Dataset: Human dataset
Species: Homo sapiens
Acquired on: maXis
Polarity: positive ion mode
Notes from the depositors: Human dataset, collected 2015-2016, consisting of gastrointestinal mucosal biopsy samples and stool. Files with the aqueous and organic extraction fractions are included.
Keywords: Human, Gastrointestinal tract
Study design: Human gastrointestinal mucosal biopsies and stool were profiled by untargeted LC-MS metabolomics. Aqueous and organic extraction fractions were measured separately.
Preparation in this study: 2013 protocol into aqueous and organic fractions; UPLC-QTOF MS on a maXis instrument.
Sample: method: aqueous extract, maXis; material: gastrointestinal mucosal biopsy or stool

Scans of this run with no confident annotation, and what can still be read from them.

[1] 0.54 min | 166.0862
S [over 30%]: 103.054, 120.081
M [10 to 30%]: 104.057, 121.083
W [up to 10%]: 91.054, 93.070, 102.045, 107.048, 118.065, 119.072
[M+H]+ of C9H11NO2; best candidate, uncertain: Phenylalanine, NC(Cc1ccccc1)C(=O)O.
Ranked candidates for C9H11NO2 [M+H]+: Phenylalanine, NC(Cc1ccccc1)C(=O)O, p=0.67; other, p=0.33
Peak assignments: m/z 91.054 C7H7+ loss of C2H5NO2; m/z 93.070 C7H9+ loss of C2H3NO2; m/z 103.054 C8H7+ loss of CH5NO2

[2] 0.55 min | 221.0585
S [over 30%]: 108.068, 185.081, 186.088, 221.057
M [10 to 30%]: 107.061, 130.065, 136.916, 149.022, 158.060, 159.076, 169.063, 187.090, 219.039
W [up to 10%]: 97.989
Likely formula C10H9ClN4 ([M+H]+, ion C10H10ClN4+).
Peak assignments: m/z 107.061 C6H7N2+ loss of C4H3ClN2; m/z 108.068 C6H8N2+•; m/z 130.065 C9H8N+ loss of CH2ClN3; m/z 169.063 C10H7N3+•; m/z 185.081 C10H9N4+ loss of HCl; m/z 186.088 C10H10N4+•; m/z 221.057 C10H10ClN4+ (precursor)

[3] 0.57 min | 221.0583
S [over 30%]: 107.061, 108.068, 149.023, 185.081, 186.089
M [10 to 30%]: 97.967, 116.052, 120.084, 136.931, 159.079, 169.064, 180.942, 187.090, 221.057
Likely formula C10H9ClN4 ([M+H]+, ion C10H10ClN4+). A better scan would help confirm this.
Peak assignments: m/z 107.061 C6H7N2+ loss of C4H3ClN2; m/z 108.068 C6H8N2+•; m/z 159.079 C9H9N3+•; m/z 169.064 C10H7N3+•; m/z 185.081 C10H9N4+ loss of HCl; m/z 186.089 C10H10N4+•; m/z 221.057 C10H10ClN4+ (precursor)

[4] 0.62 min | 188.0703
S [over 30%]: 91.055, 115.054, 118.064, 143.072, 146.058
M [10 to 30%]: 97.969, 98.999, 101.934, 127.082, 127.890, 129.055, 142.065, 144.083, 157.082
Ion formula C11H10NO2+; adduct and structure open.

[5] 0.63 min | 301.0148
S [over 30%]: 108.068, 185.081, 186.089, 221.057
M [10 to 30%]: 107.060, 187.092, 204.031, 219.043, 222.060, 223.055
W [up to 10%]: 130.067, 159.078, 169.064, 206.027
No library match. Tentative formulas, best first: C10H10ClN4O3S+, score 0.15. Precursor loses SO3 to 221.057.

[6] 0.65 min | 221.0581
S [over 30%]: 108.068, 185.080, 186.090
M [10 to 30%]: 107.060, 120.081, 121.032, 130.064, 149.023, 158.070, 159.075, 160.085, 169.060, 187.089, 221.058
Likely formula C10H9ClN4 ([M+H]+, ion C10H10ClN4+).
Peak assignments: m/z 107.060 C6H7N2+ loss of C4H3ClN2; m/z 108.068 C6H8N2+•; m/z 130.064 C9H8N+ loss of CH2ClN3; m/z 186.090 C10H10N4+•; m/z 221.058 C10H10ClN4+ (precursor)

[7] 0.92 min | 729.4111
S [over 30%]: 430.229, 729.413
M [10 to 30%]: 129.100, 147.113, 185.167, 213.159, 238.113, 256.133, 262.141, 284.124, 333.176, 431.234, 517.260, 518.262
Tentative composition C32H57N8O11+.
Ranked candidates for C32H56N8O11 [M+H]+: CC(C)CC(NC(=O)C(N)C(C)C)C(=O)NC(CO)C(=O)N1CCCC1C(=O)NC(C)C(=O)NC(CC(=O)O)C(=O)NC(CCCCN)C(=O)O, p=0.15; other, p=0.85
Peak assignments: m/z 147.113 C6H15N2O2+; m/z 213.159 C11H21N2O2+; m/z 238.113 C6H16N5O5+; m/z 256.133 C16H18NO2+; m/z 262.141 C11H16N7O+; m/z 729.413 C32H57N8O11+ (precursor)

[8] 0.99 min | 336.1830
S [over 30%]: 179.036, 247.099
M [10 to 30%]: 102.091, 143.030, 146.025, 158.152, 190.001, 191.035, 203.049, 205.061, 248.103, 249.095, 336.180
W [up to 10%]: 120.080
[M+H]+ of C18H26ClN3O; best candidate, uncertain: Hydroxychloroquine, CCN(CCO)CCCC(C)Nc1ccnc2cc(Cl)ccc12. Class: Quinolines and derivatives.
Ranked candidates for C18H26ClN3O [M+H]+: Hydroxychloroquine, CCN(CCO)CCCC(C)Nc1ccnc2cc(Cl)ccc12, p=0.58; CCN(CCO)CCCC(C)Nc1ccnc2ccc(Cl)cc12, p=0.04; other, p=0.38
Peak assignments: m/z 102.091 C5H12NO+; m/z 179.036 C9H8ClN2+ loss of C9H19NO; m/z 203.049 C12H10ClN+•; m/z 247.099 C14H16ClN2+ loss of C4H11NO; m/z 336.180 C18H27ClN3O+ (precursor)

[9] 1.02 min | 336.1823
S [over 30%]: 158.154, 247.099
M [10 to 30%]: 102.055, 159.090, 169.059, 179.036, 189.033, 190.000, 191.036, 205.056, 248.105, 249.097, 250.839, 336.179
[M+H]+ of C18H26ClN3O; best candidate, uncertain: Hydroxychloroquine, CCN(CCO)CCCC(C)Nc1ccnc2cc(Cl)ccc12.

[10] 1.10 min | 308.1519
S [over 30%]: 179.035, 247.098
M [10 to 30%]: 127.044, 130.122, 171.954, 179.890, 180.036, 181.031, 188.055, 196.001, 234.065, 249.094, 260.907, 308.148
[M+H]+ of C16H22ClN3O; best candidate, uncertain: Cletoquine, CC(CCCNCCO)Nc1ccnc2cc(Cl)ccc12. Some main peaks are unassigned, so the spectrum may be mixed.

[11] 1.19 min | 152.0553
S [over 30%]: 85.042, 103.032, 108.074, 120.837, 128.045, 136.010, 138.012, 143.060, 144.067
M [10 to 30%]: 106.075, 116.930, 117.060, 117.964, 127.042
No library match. No confident formula.

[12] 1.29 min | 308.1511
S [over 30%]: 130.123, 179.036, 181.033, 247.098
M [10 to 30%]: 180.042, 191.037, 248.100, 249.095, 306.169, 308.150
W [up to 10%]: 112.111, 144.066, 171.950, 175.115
[M+H]+ of C16H22ClN3O; best candidate, uncertain: Cletoquine, CC(CCCNCCO)Nc1ccnc2cc(Cl)ccc12.
Ranked candidates for C16H22ClN3O [M+H]+: Cletoquine, CC(CCCNCCO)Nc1ccnc2cc(Cl)ccc12, p=0.58; CCNCC(O)CC(C)Nc1ccnc2cc(Cl)ccc12 (in silico), p=0.03; other, p=0.39
Peak assignments: m/z 112.111 C7H14N+ loss of C9H9ClN2O; m/z 130.123 C7H16NO+ loss of C9H7ClN2; m/z 179.036 C9H8ClN2+ loss of C7H15NO; m/z 191.037 C10H8ClN2+ loss of C6H15NO; m/z 247.098 C14H16ClN2+ loss of C2H7NO; m/z 308.150 C16H23ClN3O+ (precursor)

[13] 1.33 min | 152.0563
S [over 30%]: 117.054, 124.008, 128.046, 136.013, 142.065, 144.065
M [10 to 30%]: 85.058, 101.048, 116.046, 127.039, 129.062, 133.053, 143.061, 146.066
Tentative composition C5H6N5O+. Some main peaks are unassigned, so the spectrum may be mixed.

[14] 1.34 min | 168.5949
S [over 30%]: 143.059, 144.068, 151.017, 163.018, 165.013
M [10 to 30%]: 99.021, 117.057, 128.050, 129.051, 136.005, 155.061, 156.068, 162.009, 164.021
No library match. No confident formula.

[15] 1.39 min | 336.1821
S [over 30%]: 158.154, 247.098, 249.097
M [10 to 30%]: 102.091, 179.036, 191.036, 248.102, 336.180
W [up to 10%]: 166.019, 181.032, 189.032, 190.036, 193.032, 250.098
[M+H]+ of C18H26ClN3O; best candidate, uncertain: Hydroxychloroquine, CCN(CCO)CCCC(C)Nc1ccnc2cc(Cl)ccc12. A better scan would help confirm this.
Ranked candidates for C18H26ClN3O [M+H]+: Hydroxychloroquine, CCN(CCO)CCCC(C)Nc1ccnc2cc(Cl)ccc12, p=0.52; CCN(CCO)CCCC(C)Nc1ccnc2ccc(Cl)cc12, p=0.04; other, p=0.44
Peak assignments: m/z 102.091 C5H12NO+; m/z 158.154 C9H20NO+ loss of C9H7ClN2; m/z 179.036 C9H8ClN2+ loss of C9H19NO; m/z 191.036 C10H8ClN2+ loss of C8H19NO; m/z 247.098 C14H16ClN2+ loss of C4H11NO; m/z 336.180 C18H27ClN3O+ (precursor)

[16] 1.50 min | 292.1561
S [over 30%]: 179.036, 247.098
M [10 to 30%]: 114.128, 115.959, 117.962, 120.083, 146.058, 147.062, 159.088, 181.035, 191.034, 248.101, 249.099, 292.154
Likely formula C16H22ClN3 ([M+H]+, ion C16H23ClN3+). Some main peaks are unassigned, so the spectrum may be mixed.

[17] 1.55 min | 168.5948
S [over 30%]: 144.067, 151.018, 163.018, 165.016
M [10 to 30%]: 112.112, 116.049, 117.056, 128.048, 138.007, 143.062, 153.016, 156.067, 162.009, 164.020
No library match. No confident formula.

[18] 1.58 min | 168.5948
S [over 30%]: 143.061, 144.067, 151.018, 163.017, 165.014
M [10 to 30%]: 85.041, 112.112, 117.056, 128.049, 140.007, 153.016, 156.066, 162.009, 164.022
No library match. No confident formula.

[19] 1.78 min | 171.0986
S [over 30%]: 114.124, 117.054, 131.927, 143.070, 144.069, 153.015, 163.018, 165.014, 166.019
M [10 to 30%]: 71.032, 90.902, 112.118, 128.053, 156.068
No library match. No confident formula.

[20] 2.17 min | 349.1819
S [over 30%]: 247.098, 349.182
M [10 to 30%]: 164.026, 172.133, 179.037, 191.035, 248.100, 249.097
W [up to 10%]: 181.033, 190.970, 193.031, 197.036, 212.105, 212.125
Tentative composition C14H30NaO8+. Another ion of the same compound would help confirm this.

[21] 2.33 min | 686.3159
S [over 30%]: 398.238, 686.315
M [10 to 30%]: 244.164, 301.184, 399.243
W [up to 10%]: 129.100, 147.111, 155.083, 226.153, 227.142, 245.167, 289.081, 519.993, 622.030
Likely formula C29H47N7O10S ([M+H]+, ion C29H48N7O10S+). Class: Polypeptides.
Ranked candidates for C29H47N7O10S [M+H]+: CSCCC(NC(C)=O)C(=O)NC(CC(=O)O)C(=O)N1CCCC1C(=O)NCC(=O)N1CCCC1C(=O)NC(CCCCN)C(=O)O (in silico), p=0.21; other, p=0.79
Peak assignments: m/z 227.142 C16H19O+; m/z 686.315 C29H48N7O10S+ (precursor)

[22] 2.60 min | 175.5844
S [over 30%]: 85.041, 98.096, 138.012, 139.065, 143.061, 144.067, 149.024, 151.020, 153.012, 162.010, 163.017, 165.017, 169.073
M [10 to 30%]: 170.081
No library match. No confident formula.

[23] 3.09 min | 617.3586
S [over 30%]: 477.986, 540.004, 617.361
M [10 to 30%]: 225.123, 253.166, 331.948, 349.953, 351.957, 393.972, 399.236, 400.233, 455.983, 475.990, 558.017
Tentative composition C26H49N8O9+. A better scan would help confirm this. Some main peaks are unassigned, so the spectrum may be mixed.

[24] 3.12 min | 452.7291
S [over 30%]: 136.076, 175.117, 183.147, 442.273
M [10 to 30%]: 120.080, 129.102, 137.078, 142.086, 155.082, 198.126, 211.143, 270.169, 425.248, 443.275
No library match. No confident formula. Small ions: 142.086 C7H12NO2+.

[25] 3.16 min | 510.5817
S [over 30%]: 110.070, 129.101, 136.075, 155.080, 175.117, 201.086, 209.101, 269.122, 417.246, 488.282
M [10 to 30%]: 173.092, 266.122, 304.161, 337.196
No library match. No confident formula. Small ions: 110.070 C5H8N3+. Often a marker: 110.070 (histidine immonium); isomers are possible.

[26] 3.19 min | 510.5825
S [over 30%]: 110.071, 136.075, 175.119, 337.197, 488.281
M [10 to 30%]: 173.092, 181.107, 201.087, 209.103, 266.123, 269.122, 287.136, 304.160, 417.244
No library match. No confident formula.

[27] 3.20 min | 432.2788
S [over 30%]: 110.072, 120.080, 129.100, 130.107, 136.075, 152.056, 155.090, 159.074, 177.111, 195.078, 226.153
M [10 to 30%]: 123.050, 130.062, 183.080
Ion formula C18H42NO10+; adduct and structure open. A better scan would help confirm this. Some main peaks are unassigned, so the spectrum may be mixed.

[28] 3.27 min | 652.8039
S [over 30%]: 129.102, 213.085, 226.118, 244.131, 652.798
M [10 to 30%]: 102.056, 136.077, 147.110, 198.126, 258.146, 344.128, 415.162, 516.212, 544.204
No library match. No confident formula. Small ions: 102.056 C4H8NO2+.

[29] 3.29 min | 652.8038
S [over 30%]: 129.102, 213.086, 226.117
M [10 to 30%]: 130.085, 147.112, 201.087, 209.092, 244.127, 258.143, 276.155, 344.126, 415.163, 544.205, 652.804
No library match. No confident formula. Small ions: 147.112 C6H15N2O2+.
